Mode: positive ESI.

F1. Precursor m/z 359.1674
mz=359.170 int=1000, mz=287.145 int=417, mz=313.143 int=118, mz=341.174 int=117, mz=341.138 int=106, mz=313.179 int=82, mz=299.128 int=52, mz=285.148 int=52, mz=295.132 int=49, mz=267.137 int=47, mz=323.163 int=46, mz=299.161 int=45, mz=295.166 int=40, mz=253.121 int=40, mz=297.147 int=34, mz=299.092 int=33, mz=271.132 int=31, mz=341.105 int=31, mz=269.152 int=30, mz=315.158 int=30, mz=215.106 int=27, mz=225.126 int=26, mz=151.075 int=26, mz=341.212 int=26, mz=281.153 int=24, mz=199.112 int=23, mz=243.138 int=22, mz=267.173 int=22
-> Candidate ion formulas, none certain: C21H27O3S+ 0.11. Fragments with one fitting formula: 151.075 C9H11O2+. Retention time: 325 s.

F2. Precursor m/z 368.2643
mz=131.070 int=1000 (C6H11O3+), mz=351.143 int=206, mz=305.138 int=165, mz=350.159 int=123, mz=59.049 int=110 (C3H7O+), mz=103.075 int=90 (C5H11O2+), mz=333.131 int=69, mz=287.126 int=65, mz=117.091 int=63 (C6H13O2+), mz=304.157 int=60, mz=332.150 int=59, mz=277.142 int=52, mz=243.137 int=44, mz=333.167 int=42, mz=332.187 int=41, mz=350.192 int=40, mz=336.142 int=40, mz=308.149 int=39, mz=322.165 int=37, mz=351.177 int=36, mz=259.132 int=35, mz=148.003 int=34, mz=287.163 int=32, mz=116.070 int=32, mz=243.098 int=31
-> Best ion formula, uncertain: C17H38NO7+. Estimated probability 0.59. Retention time: 303 s.

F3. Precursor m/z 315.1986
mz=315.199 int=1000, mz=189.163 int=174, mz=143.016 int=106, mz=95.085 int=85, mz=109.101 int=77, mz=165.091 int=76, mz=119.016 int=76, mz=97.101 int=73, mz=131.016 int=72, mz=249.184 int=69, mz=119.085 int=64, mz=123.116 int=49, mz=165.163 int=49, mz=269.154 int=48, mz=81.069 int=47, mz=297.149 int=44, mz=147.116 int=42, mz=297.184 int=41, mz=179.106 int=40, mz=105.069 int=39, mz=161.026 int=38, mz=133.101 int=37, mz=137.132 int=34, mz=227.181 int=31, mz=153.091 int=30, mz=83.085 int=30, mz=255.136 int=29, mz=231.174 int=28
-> Candidate ion formulas, none certain: C17H31O3S+ 0.63. If C17H31O3S+: main product ions: 249.184 C16H25O2+, 231.174 C16H23O+, 227.181 C14H27S+, 189.163 C14H21+, 179.106 C11H15O2+, 165.163 C12H21+, 165.091 C10H13O2+, 161.026 C6H9O3S+, 153.091 C9H13O2+, 147.116 C11H15+, 143.016 C6H7O2S+, 137.132 C10H17+, 133.101 C10H13+, 131.016 C5H7O2S+, 123.116 C9H15+, 119.085 C9H11+, 119.016 C4H7O2S+, 109.101 C8H13+, 105.069 C8H9+, 97.101 C7H13+, 95.085 C7H11+, 83.085 C6H11+, 81.069 C6H9+. Retention time: 338 s.

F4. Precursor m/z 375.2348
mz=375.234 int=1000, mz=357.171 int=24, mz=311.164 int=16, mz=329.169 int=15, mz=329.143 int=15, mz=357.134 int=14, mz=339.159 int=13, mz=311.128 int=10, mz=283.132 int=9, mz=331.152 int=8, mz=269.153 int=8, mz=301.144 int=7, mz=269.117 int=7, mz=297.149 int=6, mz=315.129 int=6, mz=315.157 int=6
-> Ion formula C17H36NaO7+; adduct and structure open. This ion alone may not settle the call. Retention time: 312 s.

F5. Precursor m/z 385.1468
mz=385.146 int=1000 (C16H26NaO9+ (precursor)), mz=299.109 int=485 (C12H20NaO7+), mz=281.099 int=466 (C12H18NaO6+), mz=213.073 int=383 (C8H14NaO5+), mz=195.062 int=244 (C8H12NaO4+), mz=320.182 int=81, mz=321.186 int=60, mz=367.156 int=28, mz=367.193 int=26, mz=339.159 int=25, mz=321.148 int=16, mz=339.194 int=15, mz=127.036 int=15
-> Likely CC(O)CC(=O)OC(C)CC(=O)OC(C)CC(=O)OC(C)CC(=O)O (C16H26O9, [M+Na]+). Estimated probability 0.77. Retention time: 326 s.
Structure candidates for C16H26O9 [M+Na]+, most likely first: CC(O)CC(=O)OC(C)CC(=O)OC(C)CC(=O)OC(C)CC(=O)O (77%); other (23%)

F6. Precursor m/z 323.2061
mz=131.070 int=1000 (C6H11O3+), mz=59.049 int=340 (C3H7O+), mz=305.139 int=203, mz=259.132 int=175, mz=103.075 int=160 (C5H11O2+), mz=277.141 int=146, mz=147.044 int=131 (C9H7O2+), mz=287.126 int=108, mz=263.125 int=81, mz=305.176 int=80, mz=217.122 int=74, mz=287.164 int=70, mz=231.138 int=69, mz=177.102 int=65, mz=295.130 int=63, mz=241.121 int=59, mz=245.115 int=58, mz=161.096 int=49 (C11H13O+), mz=213.128 int=46, mz=117.090 int=45 (C6H13O2+), mz=151.075 int=44 (C9H11O2+), mz=235.131 int=44, mz=259.171 int=44, mz=203.106 int=43, mz=231.103 int=41, mz=123.079 int=40 (C8H11O+), mz=139.075 int=40, mz=165.091 int=39
-> Ion C15H31O7+, likely [M+H]+ of C15H30O7; structure open. This ion alone may not settle the call. Estimated probability 0.86. Retention time: 304 s.

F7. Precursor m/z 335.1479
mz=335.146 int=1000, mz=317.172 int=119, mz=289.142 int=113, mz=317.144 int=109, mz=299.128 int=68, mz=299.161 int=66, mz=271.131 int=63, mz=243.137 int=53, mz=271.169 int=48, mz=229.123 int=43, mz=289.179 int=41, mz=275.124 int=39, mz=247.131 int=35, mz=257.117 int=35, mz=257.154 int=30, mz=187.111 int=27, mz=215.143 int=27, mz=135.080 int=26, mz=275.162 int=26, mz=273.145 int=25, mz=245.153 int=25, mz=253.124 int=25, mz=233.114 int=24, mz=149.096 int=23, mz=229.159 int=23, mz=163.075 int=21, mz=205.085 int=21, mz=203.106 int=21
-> Best ion formula, uncertain: C18H23O6+. This scan alone may not settle the call. Retention time: 341 s.

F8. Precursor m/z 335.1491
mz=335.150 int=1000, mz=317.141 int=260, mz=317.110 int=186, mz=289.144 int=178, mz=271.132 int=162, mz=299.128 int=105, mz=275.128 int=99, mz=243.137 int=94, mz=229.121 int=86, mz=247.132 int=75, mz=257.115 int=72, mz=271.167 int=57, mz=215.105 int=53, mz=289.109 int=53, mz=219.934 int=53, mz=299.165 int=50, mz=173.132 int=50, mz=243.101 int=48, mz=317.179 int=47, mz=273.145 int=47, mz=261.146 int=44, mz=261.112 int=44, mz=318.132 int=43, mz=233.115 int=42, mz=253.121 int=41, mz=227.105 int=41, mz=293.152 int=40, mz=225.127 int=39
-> Ion C18H23O6+, likely [M+H]+ of C18H22O6; structure open. Retention time: 268 s.

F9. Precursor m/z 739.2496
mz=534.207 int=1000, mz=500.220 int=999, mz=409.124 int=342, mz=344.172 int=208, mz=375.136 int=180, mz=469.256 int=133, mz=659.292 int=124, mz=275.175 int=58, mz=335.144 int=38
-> Candidate ion formulas, none certain: C40H39N2O12+ 0.17. Precursor loses SO3 to 659.292. Retention time: 352 s.

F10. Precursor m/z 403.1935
mz=403.193 int=1000 (C17H32NaO9+ (precursor)), mz=331.172 int=317 (C14H28NaO7+), mz=332.175 int=38, mz=344.221 int=38, mz=345.187 int=29 (C15H30NaO7+)
-> Best ion formula, uncertain: C17H32NaO9+. Estimated probability 0.89. Retention time: 324 s.
Structure candidates for C17H32O9 [M+Na]+, most likely first: COC1C(COCC(C)C)OC(OCCC(=O)O)C(OCCO)C1OC (9%); C=COCCOCCOCCOCCOCCOCCOCCC(=O)O (4%); other (87%)

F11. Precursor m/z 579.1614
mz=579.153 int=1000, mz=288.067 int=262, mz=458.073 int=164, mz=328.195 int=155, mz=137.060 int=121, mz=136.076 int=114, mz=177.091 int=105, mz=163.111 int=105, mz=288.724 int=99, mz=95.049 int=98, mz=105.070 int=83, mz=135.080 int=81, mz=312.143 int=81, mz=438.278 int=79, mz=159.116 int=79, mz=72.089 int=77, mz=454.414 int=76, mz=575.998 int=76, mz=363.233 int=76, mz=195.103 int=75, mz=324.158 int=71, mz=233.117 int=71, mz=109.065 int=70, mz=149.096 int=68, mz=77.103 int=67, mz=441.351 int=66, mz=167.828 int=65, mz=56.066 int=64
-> Fragments with one fitting formula: 163.111 C11H15O+, 159.116 C12H15+, 149.096 C10H13O+, 135.080 C9H11O+, 109.065 C7H9O+, 95.049 C6H7O+. Retention time: 334 s.

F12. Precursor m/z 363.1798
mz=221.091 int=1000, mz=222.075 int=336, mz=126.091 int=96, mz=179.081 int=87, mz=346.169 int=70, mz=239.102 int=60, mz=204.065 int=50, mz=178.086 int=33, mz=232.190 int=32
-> Ion formula C20H27O6+; adduct and structure open. This scan alone may not settle the call. Much of the strong signal is not assigned to this ion. Retention time: 313 s.

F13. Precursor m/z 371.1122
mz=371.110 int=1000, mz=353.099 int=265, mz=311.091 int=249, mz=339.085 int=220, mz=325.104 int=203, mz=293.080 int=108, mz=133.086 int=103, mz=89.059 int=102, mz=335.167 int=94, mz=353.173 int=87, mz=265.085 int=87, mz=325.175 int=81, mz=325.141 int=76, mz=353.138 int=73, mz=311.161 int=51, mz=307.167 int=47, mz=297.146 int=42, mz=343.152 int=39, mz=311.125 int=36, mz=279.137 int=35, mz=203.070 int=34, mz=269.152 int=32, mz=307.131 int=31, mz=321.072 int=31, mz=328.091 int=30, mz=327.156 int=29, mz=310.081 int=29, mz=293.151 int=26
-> Ion formula C20H19O7+; adduct and structure open. Retention time: 327 s.

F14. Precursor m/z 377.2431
mz=377.242 int=1000 (C21H33N2O4+ (precursor)), mz=359.232 int=561 (C21H31N2O3+), mz=327.205 int=149 (C20H27N2O2+), mz=359.186 int=124, mz=359.150 int=104, mz=331.152 int=85, mz=331.190 int=66 (C20H27O4+), mz=313.146 int=64, mz=313.173 int=60, mz=341.174 int=54, mz=285.148 int=52 (C18H21O3+), mz=341.138 int=45, mz=317.174 int=41 (C19H25O4+), mz=345.217 int=40, mz=317.138 int=36, mz=341.216 int=29, mz=299.158 int=29, mz=333.163 int=28, mz=285.180 int=28 (C14H25N2O4+), mz=175.123 int=28 (C11H15N2+), mz=229.122 int=28 (C15H17O2+), mz=289.140 int=28, mz=299.132 int=27, mz=323.163 int=27, mz=255.138 int=26, mz=295.133 int=26, mz=315.157 int=26, mz=295.169 int=24 (C20H23O2+)
-> Best ion formula, uncertain: C21H33N2O4+. Estimated probability 0.59. Retention time: 349 s.

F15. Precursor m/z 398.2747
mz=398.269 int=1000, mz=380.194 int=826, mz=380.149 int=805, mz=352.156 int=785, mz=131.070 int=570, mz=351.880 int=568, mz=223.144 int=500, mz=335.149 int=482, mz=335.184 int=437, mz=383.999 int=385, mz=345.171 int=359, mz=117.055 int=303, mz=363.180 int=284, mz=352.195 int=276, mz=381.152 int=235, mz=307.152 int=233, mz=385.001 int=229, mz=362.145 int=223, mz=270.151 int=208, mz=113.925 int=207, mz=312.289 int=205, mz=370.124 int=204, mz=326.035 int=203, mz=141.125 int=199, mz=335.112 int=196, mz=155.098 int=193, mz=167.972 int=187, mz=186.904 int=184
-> Best ion formula, uncertain: C18H40NO8+. This ion alone may not settle the call. Retention time: 349 s.

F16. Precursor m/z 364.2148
mz=298.201 int=1000 (C16H28NO4+), mz=111.116 int=845 (C8H15+), mz=69.070 int=567 (C5H9+), mz=300.206 int=513, mz=364.213 int=340 (C17H34NO5S+ (precursor)), mz=233.120 int=293 (C11H21O3S+), mz=346.163 int=203, mz=105.000 int=177 (C3H5O2S+), mz=134.027 int=169 (C4H8NO2S+), mz=346.205 int=148, mz=202.107 int=99 (C9H16NO4+), mz=184.096 int=94 (C9H14NO3+), mz=140.143 int=92 (C9H18N+), mz=190.121 int=92 (C12H16NO+), mz=129.127 int=89 (C8H17O+), mz=280.189 int=88 (C16H26NO3+), mz=161.099 int=88 (C8H17OS+), mz=318.171 int=84 (C15H28NO4S+), mz=236.095 int=82 (C9H18NO4S+), mz=234.079 int=74 (C9H16NO4S+), mz=212.073 int=74, mz=299.206 int=73, mz=110.060 int=71 (C6H8NO+), mz=194.063 int=70 (C10H12NOS+), mz=118.049 int=67 (C4H8NO3+), mz=244.137 int=65, mz=207.101 int=64, mz=318.207 int=61
-> Best ion formula, uncertain: C17H34NO5S+. Estimated probability 0.57. Retention time: 327 s.

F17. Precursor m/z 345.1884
mz=345.188 int=1000 (C15H30NaO7+ (precursor)), mz=273.167 int=149 (C12H26NaO5+), mz=274.170 int=17, mz=327.160 int=7, mz=299.164 int=7, mz=213.073 int=6
-> Best ion formula, uncertain: C15H30NaO7+. Estimated probability 0.53. Retention time: 302 s.

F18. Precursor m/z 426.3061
mz=131.070 int=1000 (C6H11O3+), mz=103.075 int=121 (C5H11O2+), mz=59.049 int=114 (C3H7O+), mz=117.090 int=60 (C6H13O2+), mz=189.112 int=33
-> Best ion formula, uncertain: C20H44NO8+. Estimated probability 0.67. Retention time: 351 s.

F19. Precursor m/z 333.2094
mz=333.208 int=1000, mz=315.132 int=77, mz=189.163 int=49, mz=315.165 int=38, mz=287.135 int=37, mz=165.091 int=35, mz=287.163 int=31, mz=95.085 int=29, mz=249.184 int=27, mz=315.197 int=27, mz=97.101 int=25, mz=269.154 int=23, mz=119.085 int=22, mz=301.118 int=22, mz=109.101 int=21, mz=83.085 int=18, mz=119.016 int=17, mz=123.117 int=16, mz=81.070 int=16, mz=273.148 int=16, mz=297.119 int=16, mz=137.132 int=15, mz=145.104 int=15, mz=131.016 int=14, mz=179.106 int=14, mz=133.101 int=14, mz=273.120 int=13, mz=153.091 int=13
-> Fragments with one fitting formula: 137.132 C10H17+, 133.101 C10H13+, 123.117 C9H15+, 119.085 C9H11+, 109.101 C8H13+, 97.101 C7H13+, 95.085 C7H11+, 83.085 C6H11+, 81.070 C6H9+. Retention time: 321 s.

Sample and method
Source given for the study: environmental samples
MS platform: LTQ Orbitrap Elite
This injection: extract: PPL solid-phase extraction; latitude and longitude as deposited: 32.54 N, 117.13 W; material: seawater or river water; site: Border Field; method: LC-MS/MS positive mode, LTQ Orbitrap Elite; setting: surf zone
Title: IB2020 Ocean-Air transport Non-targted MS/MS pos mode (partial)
